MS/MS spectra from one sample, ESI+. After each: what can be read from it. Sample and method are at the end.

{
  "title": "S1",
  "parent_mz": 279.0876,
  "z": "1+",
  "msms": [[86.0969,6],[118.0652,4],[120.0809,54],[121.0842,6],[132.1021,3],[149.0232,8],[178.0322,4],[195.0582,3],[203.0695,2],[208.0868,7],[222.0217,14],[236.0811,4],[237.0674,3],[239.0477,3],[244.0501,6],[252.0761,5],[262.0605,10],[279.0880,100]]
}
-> Neutral losses: H2O + NH3 to 244.0501. Tentative formulas, best first: C15H11N4O2+ 0.68. Top candidate: [M+H]+ of C15H10N4O2. Under C15H11N4O2+: main product ions: 262.0605 C15H8N3O2+, 252.0761 C14H10N3O2+, 237.0674 C14H9N2O2+, 236.0811 C14H10N3O+, 208.0868 C13H10N3+. Retention time: 1.9 min.

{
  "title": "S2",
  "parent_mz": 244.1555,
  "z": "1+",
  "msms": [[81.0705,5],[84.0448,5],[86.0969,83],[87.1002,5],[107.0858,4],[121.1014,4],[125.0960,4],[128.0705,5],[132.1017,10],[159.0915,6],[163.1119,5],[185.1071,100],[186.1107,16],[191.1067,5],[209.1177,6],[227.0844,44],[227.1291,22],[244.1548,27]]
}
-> Tentative composition C12H22NO4+. This spectrum alone may not be enough to confirm it. Retention time: 2.0 min.

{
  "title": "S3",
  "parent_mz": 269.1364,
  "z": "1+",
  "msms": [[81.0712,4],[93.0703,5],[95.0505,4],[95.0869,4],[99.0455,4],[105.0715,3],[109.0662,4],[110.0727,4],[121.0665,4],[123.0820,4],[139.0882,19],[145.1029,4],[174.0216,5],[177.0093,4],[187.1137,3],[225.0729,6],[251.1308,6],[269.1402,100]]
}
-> Small ions: 93.0703 C7H9+. Retention time: 2.0 min.

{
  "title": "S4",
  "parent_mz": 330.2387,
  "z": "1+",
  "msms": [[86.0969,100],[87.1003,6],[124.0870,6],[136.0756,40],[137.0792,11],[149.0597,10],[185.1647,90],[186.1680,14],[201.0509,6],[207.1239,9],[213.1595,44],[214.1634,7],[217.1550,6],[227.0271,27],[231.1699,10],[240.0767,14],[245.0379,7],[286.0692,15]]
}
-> Tentatively Ile-Val-Val, CCC(C)C(N)C(=O)NC(C(=O)NC(C(=O)O)C(C)C)C(C)C or a related isomer (C16H31N3O4, [M+H]+). (p = 0.52). Retention time: 2.0 min.
Peaks:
- 86.0969 = C5H12N+
- 124.0870 = C6H10N3+
- 136.0756 = C8H10NO+
- 149.0597 = C9H9O2+
- 185.1647 = C10H21N2O+
- 213.1595 = C11H21N2O2+
- 217.1550 = C10H21N2O3+
- 231.1699 = C11H23N2O3+ loss of C5H9NO
Structure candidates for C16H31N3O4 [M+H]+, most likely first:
- Ile-Val-Val, CCC(C)C(N)C(=O)NC(C(=O)NC(C(=O)O)C(C)C)C(C)C (17%)
- Leu-Val-Val, CC(C)CC(N)C(=O)NC(C(=O)NC(C(=O)O)C(C)C)C(C)C (9%)
- Val-Leu-Val, CC(C)CC(NC(=O)C(N)C(C)C)C(=O)NC(C(=O)O)C(C)C (3%)
- something else (71%)

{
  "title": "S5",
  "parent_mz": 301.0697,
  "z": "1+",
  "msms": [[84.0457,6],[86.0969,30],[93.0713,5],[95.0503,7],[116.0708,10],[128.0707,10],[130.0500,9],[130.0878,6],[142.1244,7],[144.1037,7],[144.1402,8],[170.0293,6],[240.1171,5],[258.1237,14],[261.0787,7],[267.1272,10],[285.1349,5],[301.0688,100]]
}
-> Small ions: 130.0500 C5H8NO3+, 116.0708 C5H10NO2+, 95.0503 C6H7O+, 86.0969 C5H12N+. Possible markers: 86.0969 (leucine or isoleucine immonium). Retention time: 2.0 min.

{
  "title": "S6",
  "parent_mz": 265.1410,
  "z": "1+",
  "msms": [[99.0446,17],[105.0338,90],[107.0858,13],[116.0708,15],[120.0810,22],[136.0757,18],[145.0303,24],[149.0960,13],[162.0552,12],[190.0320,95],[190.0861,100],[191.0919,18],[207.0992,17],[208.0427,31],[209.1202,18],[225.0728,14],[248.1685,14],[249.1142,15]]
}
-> Small ions: 120.0810 C8H10N+, 116.0708 C5H10NO2+, 107.0858 C8H11+, 99.0446 C5H7O2+. Possible markers: 120.0810 (phenylalanine immonium). Retention time: 2.0 min.

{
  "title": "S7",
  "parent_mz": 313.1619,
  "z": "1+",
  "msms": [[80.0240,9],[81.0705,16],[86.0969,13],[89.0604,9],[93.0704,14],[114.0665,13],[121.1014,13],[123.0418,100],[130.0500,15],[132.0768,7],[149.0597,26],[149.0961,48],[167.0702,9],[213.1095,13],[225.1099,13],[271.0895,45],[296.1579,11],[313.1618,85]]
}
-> Small ions: 93.0704 C7H9+, 89.0604 C4H9O2+, 86.0969 C5H12N+, 81.0705 C6H9+, 80.0240 C3H2N3+. Retention time: 2.0 min.

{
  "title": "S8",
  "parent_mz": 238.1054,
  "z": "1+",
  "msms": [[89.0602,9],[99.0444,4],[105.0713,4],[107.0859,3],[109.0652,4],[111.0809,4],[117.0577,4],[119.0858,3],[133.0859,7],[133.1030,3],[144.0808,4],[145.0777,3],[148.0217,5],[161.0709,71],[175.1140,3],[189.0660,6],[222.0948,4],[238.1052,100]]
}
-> The ion is C10H17NNaO4+. Another ion of the same compound would help confirm this. Retention time: 2.0 min.

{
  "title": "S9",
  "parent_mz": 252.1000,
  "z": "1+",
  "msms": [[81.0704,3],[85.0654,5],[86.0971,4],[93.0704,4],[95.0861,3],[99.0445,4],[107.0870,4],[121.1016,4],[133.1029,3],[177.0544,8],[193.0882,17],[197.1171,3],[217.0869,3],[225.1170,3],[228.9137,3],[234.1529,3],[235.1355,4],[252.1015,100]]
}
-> Small ions: 95.0861 C7H11+, 93.0704 C7H9+, 86.0971 C5H12N+, 85.0654 C5H9O+, 81.0704 C6H9+. Possible markers: 86.0971 (leucine or isoleucine immonium). Retention time: 2.0 min.

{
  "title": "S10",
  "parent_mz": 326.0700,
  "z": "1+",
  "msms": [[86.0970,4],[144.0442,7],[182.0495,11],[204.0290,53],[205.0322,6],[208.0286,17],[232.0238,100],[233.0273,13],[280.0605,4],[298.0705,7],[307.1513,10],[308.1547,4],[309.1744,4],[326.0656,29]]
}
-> Tentative formulas, best first: C14H16NO6S+ 0.09. Retention time: 2.1 min.

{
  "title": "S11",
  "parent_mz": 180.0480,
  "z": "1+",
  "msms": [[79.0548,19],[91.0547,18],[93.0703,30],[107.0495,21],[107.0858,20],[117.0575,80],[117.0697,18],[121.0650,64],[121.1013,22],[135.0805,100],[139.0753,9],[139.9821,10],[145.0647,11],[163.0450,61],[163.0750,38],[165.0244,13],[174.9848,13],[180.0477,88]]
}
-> Tentative composition C9H10NOS+. (p = 0.66). Retention time: 2.1 min.
Peaks:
- 79.0548 = C6H7+
- 91.0547 = C7H7+ loss of C2H3NOS
- 93.0703 = C7H9+ loss of C2HNOS
- 107.0495 = C7H7O+ loss of C2H3NS
- 117.0575 = C8H7N+•
- 117.0697 = C9H9+ loss of HNOS
- 121.0650 = C8H9O+ loss of CHNS
- 163.0450 = C9H9NS+•
- 165.0244 = C8H7NOS+•
- 180.0477 = C9H10NOS+ precursor
Structure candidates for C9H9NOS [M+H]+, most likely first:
- 4-Methoxybenzyl isothiocyanate, COc1ccc(CN=C=S)cc1 (34%)
- something else (66%)

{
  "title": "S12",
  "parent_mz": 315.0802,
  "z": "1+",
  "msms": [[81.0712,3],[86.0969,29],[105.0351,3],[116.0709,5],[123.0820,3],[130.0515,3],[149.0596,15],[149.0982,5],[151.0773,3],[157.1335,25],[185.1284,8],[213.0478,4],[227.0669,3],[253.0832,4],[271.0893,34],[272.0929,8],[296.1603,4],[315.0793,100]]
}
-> Small ions: 116.0709 C5H10NO2+, 86.0969 C5H12N+. Possible markers: 86.0969 (leucine or isoleucine immonium). Retention time: 2.1 min.

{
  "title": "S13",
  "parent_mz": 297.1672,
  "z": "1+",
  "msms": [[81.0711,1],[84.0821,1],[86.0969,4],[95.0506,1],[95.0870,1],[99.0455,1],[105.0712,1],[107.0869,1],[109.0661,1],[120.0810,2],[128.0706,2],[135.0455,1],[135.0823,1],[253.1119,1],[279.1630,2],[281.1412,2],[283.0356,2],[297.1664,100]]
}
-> Small ions: 120.0810 C8H10N+, 105.0712 C8H9+, 86.0969 C5H12N+, 81.0711 C6H9+. Possible markers: 120.0810 (phenylalanine immonium), 86.0969 (leucine or isoleucine immonium). Retention time: 2.1 min.

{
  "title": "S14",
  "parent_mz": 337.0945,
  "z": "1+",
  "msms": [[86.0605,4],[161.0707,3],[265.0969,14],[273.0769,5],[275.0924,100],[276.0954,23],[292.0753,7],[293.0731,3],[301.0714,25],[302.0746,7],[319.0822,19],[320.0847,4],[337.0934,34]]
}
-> Likely formula C17H12N4O4 ([M+H]+, ion C17H13N4O4+). (p = 0.81). Retention time: 2.1 min.
Peaks:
- 265.0969 = C16H13N2O2+ loss of CN2O2
- 273.0769 = C16H9N4O+ loss of CH2O2 + H2O
- 275.0924 = C16H11N4O+ loss of CH2O3
- 301.0714 = C17H9N4O2+ loss of 2 H2O
- 319.0822 = C17H11N4O3+ loss of H2O
- 337.0934 = C17H13N4O4+ precursor

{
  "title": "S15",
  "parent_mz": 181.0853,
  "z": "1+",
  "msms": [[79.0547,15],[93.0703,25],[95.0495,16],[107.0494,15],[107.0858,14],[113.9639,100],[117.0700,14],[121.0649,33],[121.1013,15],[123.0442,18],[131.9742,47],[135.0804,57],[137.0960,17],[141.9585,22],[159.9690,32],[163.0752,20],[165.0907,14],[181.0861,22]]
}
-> Tentative composition C10H13O3+. (p = 0.67). Retention time: 2.1 min.
Peaks:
- 79.0547 = C6H7+
- 93.0703 = C7H9+ loss of C3H4O3
- 95.0495 = C6H7O+ loss of C4H6O2
- 107.0494 = C7H7O+ loss of C3H6O2
- 107.0858 = C8H11+ loss of C2H2O3
- 117.0700 = C9H9+ loss of CH2O2 + H2O
- 121.0649 = C8H9O+ loss of C2H4O2
- 123.0442 = C7H7O2+ loss of C3H6O
- 135.0804 = C9H11O+ loss of CH2O2
- 137.0960 = C9H13O+ loss of CO2
- 163.0752 = C10H11O2+ loss of H2O
- 181.0861 = C10H13O3+ precursor

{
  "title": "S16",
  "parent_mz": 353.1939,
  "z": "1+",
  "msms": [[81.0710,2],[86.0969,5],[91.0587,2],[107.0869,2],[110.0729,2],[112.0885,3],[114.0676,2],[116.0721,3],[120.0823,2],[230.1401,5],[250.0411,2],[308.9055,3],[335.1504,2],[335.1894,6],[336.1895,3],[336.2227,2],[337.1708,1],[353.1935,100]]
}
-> Small ions: 86.0969 C5H12N+, 81.0710 C6H9+. Possible markers: 86.0969 (leucine or isoleucine immonium). Retention time: 2.1 min.

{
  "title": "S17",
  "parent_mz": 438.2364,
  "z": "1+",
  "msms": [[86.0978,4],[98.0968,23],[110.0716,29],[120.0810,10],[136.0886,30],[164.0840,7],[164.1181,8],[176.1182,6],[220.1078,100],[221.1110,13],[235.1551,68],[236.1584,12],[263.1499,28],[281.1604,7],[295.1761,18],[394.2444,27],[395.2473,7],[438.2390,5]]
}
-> Small ions: 164.1181 C9H14N3+, 120.0810 C8H10N+, 98.0968 C6H12N+. Retention time: 2.1 min.

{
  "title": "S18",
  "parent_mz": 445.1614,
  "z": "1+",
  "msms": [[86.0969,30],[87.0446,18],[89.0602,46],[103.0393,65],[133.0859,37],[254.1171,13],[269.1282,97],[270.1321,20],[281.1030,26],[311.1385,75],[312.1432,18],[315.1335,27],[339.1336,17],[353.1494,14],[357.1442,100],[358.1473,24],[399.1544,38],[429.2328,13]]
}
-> Tentative formulas, best first: C22H25N2O8+ 0.56. Top candidate: [M+H]+ of C22H24N2O8. Under C22H25N2O8+: fragments: 399.1544 C21H23N2O6+, 357.1442 C19H21N2O5+, 353.1494 C20H21N2O4+, 339.1336 C19H19N2O4+, 315.1335 C17H19N2O4+, 311.1385 C18H19N2O3+, 281.1030 C14H17O6+, 269.1282 C16H17N2O2+, 254.1171 C16H16NO2+, 103.0393 C4H7O3+, 89.0602 C4H9O2+, 87.0446 C4H7O2+, 86.0969 C5H12N+. Retention time: 2.1 min.

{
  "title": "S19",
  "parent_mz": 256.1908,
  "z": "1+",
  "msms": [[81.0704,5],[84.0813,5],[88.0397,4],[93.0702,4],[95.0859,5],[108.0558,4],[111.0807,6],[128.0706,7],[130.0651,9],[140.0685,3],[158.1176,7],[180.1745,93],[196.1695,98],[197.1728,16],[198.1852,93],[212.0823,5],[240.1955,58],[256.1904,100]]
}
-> Likely formula C14H25NO3 ([M+H]+, ion C14H26NO3+). (p = 0.70). Retention time: 2.2 min.
Peaks:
- 81.0704 = C6H9+
- 84.0813 = C5H10N+
- 93.0702 = C7H9+
- 95.0859 = C7H11+
- 111.0807 = C7H11O+
- 128.0706 = C6H10NO2+
- 130.0651 = C9H8N+
- 158.1176 = C8H16NO2+ loss of C6H10O
- 180.1745 = C12H22N+ loss of C2H4O3
- 196.1695 = C12H22NO+ loss of C2H4O2
- 198.1852 = C12H24NO+ loss of C2H2O2
- 256.1904 = C14H26NO3+ precursor

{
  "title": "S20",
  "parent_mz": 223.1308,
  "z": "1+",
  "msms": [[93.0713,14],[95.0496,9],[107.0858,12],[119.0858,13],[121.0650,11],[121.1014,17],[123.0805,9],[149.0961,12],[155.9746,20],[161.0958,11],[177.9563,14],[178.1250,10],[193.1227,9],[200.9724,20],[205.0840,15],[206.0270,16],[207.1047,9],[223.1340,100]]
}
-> Tentative composition C13H19O3+. This spectrum alone may not be enough to confirm it. Retention time: 2.2 min.

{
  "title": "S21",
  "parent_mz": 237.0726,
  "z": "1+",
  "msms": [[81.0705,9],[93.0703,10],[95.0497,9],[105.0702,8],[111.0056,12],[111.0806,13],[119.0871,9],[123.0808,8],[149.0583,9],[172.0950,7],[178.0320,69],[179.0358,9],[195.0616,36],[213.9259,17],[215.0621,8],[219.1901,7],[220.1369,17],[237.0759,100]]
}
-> Neutral losses: C2H2O to 195.0616. Small ions: 105.0702 C8H9+, 95.0497 C6H7O+, 93.0703 C7H9+, 81.0705 C6H9+. Retention time: 2.2 min.

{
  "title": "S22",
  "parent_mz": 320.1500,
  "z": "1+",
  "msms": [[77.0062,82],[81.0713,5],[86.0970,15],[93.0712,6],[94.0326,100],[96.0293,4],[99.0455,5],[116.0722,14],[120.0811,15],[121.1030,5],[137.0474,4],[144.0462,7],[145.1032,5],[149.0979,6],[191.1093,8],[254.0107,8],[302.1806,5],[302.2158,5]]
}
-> Small ions: 120.0811 C8H10N+, 93.0712 C7H9+, 86.0970 C5H12N+. Retention time: 2.2 min.

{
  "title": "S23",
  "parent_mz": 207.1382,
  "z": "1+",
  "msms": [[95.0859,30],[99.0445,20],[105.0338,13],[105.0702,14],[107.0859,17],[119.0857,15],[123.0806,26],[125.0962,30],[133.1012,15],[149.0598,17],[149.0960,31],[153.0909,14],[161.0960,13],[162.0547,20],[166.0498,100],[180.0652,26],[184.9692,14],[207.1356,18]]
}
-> The ion is C13H19O2+. (p = 1.00). Retention time: 2.2 min.
Peaks:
- 95.0859 = C7H11+
- 99.0445 = C5H7O2+
- 105.0338 = C7H5O+
- 105.0702 = C8H9+
- 107.0859 = C8H11+
- 119.0857 = C9H11+ loss of C4H8O2
- 123.0806 = C8H11O+ loss of C5H8O
- 125.0962 = C8H13O+ loss of C5H6O
- 149.0598 = C9H9O2+ loss of C4H10
- 149.0960 = C10H13O+ loss of C3H6O
- 153.0909 = C9H13O2+ loss of C4H6
- 161.0960 = C11H13O+ loss of C2H6O
Structure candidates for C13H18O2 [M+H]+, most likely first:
- 2,2,4-trimethyl-3-[(E)-3-oxobut-1-enyl]cyclohex-3-en-1-one, CC(=O)C=CC1=C(C)CCC(=O)C1(C)C (5%)
- 3,5,5-trimethyl-4-[(E)-3-oxobut-1-enyl]cyclohex-2-en-1-one, CC(=O)C=CC1C(C)=CC(=O)CC1(C)C (4%)
- CC1=CCC2(O1)C(C)=CC(=O)CC2(C)C (4%)
- 4-Oxo-b-ionone, CC(=O)C=CC1=C(C)C(=O)CCC1(C)C (3%)
- something else (84%)

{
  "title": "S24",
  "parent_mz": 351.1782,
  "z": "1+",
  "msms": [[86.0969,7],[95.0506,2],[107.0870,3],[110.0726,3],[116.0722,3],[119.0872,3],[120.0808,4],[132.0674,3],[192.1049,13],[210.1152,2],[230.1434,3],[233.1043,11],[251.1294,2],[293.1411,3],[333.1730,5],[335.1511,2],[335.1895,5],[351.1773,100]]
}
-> Small ions: 120.0808 C8H10N+, 86.0969 C5H12N+. Possible markers: 120.0808 (phenylalanine immonium), 86.0969 (leucine or isoleucine immonium). Retention time: 2.2 min.

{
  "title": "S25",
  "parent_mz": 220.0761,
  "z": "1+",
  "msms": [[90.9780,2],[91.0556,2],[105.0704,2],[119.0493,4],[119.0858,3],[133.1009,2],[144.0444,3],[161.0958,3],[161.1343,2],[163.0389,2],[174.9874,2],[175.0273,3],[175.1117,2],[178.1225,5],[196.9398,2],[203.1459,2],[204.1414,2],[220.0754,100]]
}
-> Unknown. Retention time: 2.2 min.

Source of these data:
Organism listed for the study: Homo sapiens
Mass spectrometer: Q Exactive
Preparation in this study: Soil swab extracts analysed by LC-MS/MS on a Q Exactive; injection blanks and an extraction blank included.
Material: soil beneath corpse left hip
Health: post rupture
Setting: pine forest
Treatment: corpse decomposition
Time: 10 days since placement
Project: Soil from Forensics Body Decomposition Project
